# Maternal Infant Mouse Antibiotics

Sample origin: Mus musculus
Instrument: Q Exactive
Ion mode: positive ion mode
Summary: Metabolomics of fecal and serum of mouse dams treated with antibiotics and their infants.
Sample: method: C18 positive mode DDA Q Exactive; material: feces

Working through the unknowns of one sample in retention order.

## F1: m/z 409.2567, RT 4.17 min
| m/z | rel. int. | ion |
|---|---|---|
| 69.0703 | 4 | C5H9+ |
| 79.0545 | 4 | C6H7+ |
| 81.0702 | 12 | C6H9+ |
| 93.0701 | 9 | C7H9+ |
| 95.0857 | 14 | C7H11+ |
| 96.0891 | 3 |  |
| 105.0700 | 6 | C8H9+ |
| 107.0856 | 11 | C8H11+ |
| 109.1014 | 13 | C8H13+ |
| 114.0916 | 7 |  |
| 119.0857 | 4 | C9H11+ |
| 121.1013 | 10 |  |
| 123.1170 | 4 | C9H15+ |
| 125.0963 | 5 | C8H13O+ |
| 126.0222 | 4 |  |
| 131.0856 | 4 | C10H11+ |
| 133.1014 | 7 | C10H13+ |
| 135.0806 | 18 | C9H11O+ |
| 135.1170 | 6 | C10H15+ |
| 145.1014 | 4 | C11H13+ |
| 147.1171 | 5 | C11H15+ |
| 149.1328 | 4 | C11H17+ |
| 159.1170 | 6 | C12H15+ |
| 161.0963 | 6 | C11H13O+ |
| 161.1329 | 5 | C12H17+ |
| 163.1482 | 3 | C12H19+ |
| 175.1120 | 37 | C12H15O+ |
| 187.1120 | 6 | C13H15O+ |
| 189.1275 | 9 | C13H17O+ |
| 241.1954 | 4 | C18H25+ |
| 277.2166 | 11 | C18H29O2+ |
| 278.2198 | 6 |  |
| 295.2270 | 3 | C18H31O3+ |
| 336.2410 | 4 |  |
| 354.2509 | 6 |  |
| 409.2567 | 100 | C21H38NaO6+ precursor |
Assignment: Likely formula C21H38O6 ([M+Na]+, ion C21H38NaO6+). Another ion of the same compound would help confirm this.

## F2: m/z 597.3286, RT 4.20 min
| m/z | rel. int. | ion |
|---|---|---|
| 69.0702 | 2 |  |
| 70.0655 | 3 |  |
| 81.0702 | 2 |  |
| 86.0966 | 25 | C5H12N+ |
| 116.0707 | 15 | C5H10NO2+ |
| 126.0221 | 3 |  |
| 146.0602 | 46 | C9H8NO+ |
| 147.0636 | 3 |  |
| 162.0551 | 22 | C9H8NO2+ |
| 190.0500 | 12 | C10H8NO3+ |
| 192.0658 | 3 |  |
| 208.0606 | 21 | C10H10NO4+ |
| 210.0915 | 67 | C14H12NO+ |
| 211.0948 | 10 |  |
| 228.1021 | 8 | C14H14NO2+ |
| 229.1550 | 6 | C11H21N2O3+ |
| 238.0865 | 100 | C15H12NO2+ |
| 239.0899 | 17 |  |
| 256.0970 | 16 | C15H14NO3+ |
| 257.1007 | 2 |  |
| 323.1757 | 20 | C20H23N2O2+ |
| 324.1789 | 4 |  |
| 351.1708 | 16 | C21H23N2O3+ |
| 352.1738 | 3 |  |
| 369.1815 | 5 | C21H25N2O4+ |
Assignment: Tentative composition C32H45N4O7+. Another ion of the same compound would help confirm this.

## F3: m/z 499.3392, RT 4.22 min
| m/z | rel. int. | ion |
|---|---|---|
| 59.0497 | 15 | C3H7O+ |
| 75.0267 | 6 |  |
| 81.0702 | 12 | C6H9+ |
| 86.0966 | 6 |  |
| 89.0599 | 15 |  |
| 93.0700 | 8 | C7H9+ |
| 95.0856 | 20 | C7H11+ |
| 105.0701 | 6 | C8H9+ |
| 107.0857 | 13 | C8H11+ |
| 109.1014 | 16 | C8H13+ |
| 117.0547 | 7 | C5H9O3+ |
| 121.1013 | 13 |  |
| 126.0221 | 42 |  |
| 133.0861 | 7 |  |
| 133.1013 | 9 | C10H13+ |
| 135.1168 | 6 | C10H15+ |
| 147.1171 | 7 | C11H15+ |
| 149.0962 | 6 | C10H13O+ |
| 151.0755 | 100 | C9H11O2+ |
| 152.0789 | 8 |  |
| 159.1170 | 8 | C12H15+ |
| 162.0552 | 21 |  |
| 182.0969 | 6 |  |
| 190.0500 | 9 |  |
| 191.1068 | 23 | C12H15O2+ |
| 201.1636 | 6 | C15H21+ |
| 207.1747 | 8 | C14H23O+ |
| 208.0607 | 10 |  |
| 209.1152 | 13 | C10H18NaO3+ |
| 210.0916 | 74 |  |
| 238.0866 | 41 |  |
| 256.0970 | 6 |  |
| 313.2137 | 7 | C19H30NaO2+ |
| 323.1755 | 12 |  |
| 332.1891 | 16 |  |
| 499.3399 | 77 | C29H48NaO5+ precursor |
Assignment: Likely formula C29H48O5 ([M+Na]+, ion C29H48NaO5+). Another ion of the same compound would help confirm this.
